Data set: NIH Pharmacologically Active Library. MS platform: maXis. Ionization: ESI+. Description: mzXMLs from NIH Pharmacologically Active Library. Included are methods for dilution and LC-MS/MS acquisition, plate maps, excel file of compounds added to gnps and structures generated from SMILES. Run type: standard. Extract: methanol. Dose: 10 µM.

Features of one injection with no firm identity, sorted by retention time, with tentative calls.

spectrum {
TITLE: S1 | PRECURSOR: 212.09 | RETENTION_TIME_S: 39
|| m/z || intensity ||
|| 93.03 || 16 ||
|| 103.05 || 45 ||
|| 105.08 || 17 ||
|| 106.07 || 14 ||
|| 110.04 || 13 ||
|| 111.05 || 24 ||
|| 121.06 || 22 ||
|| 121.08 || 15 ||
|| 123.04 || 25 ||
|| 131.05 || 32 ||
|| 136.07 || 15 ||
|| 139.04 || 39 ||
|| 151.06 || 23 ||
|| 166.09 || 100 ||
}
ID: Tentatively methyldopa, CC(N)(Cc1ccc(O)c(O)c1)C(=O)O (C10H13NO4, [M+H]+). Likely class: Phenylpropanoic acids. Confidence 0.56.
Structure candidates for C10H13NO4 [M+H]+, most likely first: methyldopa, CC(N)(Cc1ccc(O)c(O)c1)C(=O)O (56%); not listed (44%)

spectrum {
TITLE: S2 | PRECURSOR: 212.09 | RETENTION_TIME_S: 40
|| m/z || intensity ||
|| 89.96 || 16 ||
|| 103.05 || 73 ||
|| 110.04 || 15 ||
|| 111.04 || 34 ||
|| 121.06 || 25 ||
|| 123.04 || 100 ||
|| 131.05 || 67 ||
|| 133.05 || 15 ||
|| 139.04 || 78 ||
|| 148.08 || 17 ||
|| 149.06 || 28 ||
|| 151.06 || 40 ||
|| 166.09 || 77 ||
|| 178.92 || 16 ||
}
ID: Tentatively methyldopa, CC(N)(Cc1ccc(O)c(O)c1)C(=O)O (C10H13NO4, [M+H]+). Likely class: Phenylpropanoic acids. Confidence 0.56.
Structure candidates for C10H13NO4 [M+H]+, most likely first: methyldopa, CC(N)(Cc1ccc(O)c(O)c1)C(=O)O (56%); not listed (44%)

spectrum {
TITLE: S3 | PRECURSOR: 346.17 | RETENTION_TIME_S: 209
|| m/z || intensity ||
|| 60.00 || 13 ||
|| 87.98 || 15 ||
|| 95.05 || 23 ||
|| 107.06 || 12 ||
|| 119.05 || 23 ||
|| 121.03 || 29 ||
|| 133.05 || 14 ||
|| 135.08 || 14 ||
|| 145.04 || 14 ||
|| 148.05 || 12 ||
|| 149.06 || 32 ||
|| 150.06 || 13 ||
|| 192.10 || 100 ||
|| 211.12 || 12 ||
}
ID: Tentatively COc1cccc(OC)c1OCCNCC1COc2ccccc2O1 (C19H23NO5, [M+H]+). Confidence 0.56.
Structure candidates for C19H23NO5 [M+H]+, most likely first: COc1cccc(OC)c1OCCNCC1COc2ccccc2O1 (56%); not listed (44%)

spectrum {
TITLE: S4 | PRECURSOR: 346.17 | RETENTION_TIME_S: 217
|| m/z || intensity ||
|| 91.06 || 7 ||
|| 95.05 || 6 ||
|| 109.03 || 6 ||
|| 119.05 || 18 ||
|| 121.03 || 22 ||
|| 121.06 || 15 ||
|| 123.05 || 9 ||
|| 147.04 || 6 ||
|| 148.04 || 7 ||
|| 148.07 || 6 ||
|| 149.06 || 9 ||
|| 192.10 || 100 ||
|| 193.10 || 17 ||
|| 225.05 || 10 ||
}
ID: Tentatively COc1cccc(OC)c1OCCNCC1COc2ccccc2O1 (C19H23NO5, [M+H]+). Confidence 0.56.
Structure candidates for C19H23NO5 [M+H]+, most likely first: COc1cccc(OC)c1OCCNCC1COc2ccccc2O1 (56%); not listed (44%)

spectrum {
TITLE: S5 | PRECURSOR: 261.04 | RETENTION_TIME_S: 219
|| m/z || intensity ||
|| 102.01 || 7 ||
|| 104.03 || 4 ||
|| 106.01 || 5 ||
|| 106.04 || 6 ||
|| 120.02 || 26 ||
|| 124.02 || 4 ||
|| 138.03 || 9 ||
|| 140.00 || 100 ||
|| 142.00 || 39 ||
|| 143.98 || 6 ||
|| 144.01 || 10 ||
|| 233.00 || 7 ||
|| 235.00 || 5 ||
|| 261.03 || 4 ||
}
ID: Tentatively Cyclophosphamide, O=P1(N(CCCl)CCCl)NCCCO1 (C7H15Cl2N2O2P, [M+H]+).

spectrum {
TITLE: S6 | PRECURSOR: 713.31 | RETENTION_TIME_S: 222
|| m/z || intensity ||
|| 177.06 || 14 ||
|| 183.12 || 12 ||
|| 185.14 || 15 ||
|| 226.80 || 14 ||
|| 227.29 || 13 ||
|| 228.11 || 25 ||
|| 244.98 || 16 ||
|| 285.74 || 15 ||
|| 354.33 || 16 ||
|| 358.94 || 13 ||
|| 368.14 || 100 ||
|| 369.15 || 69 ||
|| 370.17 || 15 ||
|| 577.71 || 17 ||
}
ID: Tentatively COc1cccc(OC)c1OCCNCC1COc2ccccc2O1 or a related isomer (C19H23NO5, [2M+Na]+). This ion alone may not settle the call. Confidence 0.68.

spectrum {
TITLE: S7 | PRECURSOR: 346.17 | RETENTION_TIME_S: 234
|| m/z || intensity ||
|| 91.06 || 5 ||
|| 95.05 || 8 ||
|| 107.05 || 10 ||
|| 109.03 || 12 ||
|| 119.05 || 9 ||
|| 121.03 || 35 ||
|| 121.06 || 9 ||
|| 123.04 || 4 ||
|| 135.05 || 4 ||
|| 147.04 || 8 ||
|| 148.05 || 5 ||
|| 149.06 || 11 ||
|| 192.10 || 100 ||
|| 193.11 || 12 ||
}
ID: Tentatively COc1cccc(OC)c1OCCNCC1COc2ccccc2O1 (C19H23NO5, [M+H]+). Confidence 0.56.

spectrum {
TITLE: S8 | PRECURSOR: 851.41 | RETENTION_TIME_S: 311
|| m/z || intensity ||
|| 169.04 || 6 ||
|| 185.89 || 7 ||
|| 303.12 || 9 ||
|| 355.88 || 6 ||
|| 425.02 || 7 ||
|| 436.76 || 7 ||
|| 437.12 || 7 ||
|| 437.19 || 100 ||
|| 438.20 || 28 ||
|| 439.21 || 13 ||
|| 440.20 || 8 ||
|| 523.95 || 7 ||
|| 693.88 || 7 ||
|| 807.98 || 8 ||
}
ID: Ion formula probably C48H60NaO12+. A better scan would help confirm this. Confidence 0.74.
Structure candidates for C24H30O6 [2M+Na]+, most likely first: Eplerenone, COC(=O)C1CC2=CC(=O)CCC2(C)C23OC2CC2(C)C(CCC24CCC(=O)O4)C13 (30%); not listed (70%)

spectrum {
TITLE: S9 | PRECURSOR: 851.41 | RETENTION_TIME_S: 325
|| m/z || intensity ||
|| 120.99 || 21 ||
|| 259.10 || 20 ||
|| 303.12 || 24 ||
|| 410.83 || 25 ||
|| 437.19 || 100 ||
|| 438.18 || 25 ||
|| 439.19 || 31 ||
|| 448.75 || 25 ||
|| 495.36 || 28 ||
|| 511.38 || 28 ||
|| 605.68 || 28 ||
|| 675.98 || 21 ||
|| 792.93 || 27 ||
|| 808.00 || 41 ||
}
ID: Ion formula probably C48H60NaO12+. A better scan would help confirm this.

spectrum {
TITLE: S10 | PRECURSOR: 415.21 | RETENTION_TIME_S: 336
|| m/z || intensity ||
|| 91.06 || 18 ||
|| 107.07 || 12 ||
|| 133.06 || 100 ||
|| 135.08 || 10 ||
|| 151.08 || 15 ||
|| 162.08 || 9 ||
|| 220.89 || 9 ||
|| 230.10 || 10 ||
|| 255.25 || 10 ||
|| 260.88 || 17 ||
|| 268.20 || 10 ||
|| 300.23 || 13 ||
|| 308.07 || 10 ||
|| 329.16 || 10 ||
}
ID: Ion formula probably C24H31O6+. A better scan would help confirm this.

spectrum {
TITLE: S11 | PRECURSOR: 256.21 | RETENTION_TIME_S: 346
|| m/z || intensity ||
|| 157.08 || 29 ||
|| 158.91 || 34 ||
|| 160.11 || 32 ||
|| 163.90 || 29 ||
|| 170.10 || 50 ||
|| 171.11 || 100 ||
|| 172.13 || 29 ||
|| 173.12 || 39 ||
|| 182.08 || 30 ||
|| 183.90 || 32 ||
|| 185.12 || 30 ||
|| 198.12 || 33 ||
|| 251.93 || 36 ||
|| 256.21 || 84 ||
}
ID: Ion formula probably C18H26N+. A better scan would help confirm this.

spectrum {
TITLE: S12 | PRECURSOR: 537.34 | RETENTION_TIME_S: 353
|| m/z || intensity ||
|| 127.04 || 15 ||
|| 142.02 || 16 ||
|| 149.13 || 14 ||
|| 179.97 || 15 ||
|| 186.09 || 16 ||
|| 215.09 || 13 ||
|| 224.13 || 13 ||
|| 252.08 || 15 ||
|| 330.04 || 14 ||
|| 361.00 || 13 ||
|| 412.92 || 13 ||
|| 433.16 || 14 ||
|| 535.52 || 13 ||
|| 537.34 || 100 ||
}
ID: Ion formula probably C28H50NaO8+. A better scan would help confirm this.

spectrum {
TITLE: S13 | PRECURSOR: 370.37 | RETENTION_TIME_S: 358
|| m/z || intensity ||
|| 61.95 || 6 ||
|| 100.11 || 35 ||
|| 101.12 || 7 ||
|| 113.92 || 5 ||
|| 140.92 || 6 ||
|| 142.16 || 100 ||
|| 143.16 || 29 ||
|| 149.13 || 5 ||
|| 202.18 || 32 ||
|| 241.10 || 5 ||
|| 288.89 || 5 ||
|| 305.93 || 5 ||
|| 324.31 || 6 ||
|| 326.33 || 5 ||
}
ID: Ion formula probably C23H48NO2+. A better scan would help confirm this. Confidence 0.73.

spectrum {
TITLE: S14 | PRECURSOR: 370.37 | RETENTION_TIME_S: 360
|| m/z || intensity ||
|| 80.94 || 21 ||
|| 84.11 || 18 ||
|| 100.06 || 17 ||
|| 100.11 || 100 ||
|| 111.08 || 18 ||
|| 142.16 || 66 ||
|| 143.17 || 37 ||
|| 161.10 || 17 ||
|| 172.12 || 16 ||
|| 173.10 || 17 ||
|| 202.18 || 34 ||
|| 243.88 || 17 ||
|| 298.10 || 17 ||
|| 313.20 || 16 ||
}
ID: Ion formula probably C23H48NO2+. A better scan would help confirm this.

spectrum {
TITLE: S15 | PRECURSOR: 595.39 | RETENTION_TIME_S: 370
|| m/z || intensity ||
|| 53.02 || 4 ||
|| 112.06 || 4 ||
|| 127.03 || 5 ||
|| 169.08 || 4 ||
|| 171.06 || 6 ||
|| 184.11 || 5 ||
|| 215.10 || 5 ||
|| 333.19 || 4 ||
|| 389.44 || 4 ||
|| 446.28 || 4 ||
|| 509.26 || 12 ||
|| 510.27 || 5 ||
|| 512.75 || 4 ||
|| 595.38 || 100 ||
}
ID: Ion formula probably C33H55O9+. A better scan would help confirm this.
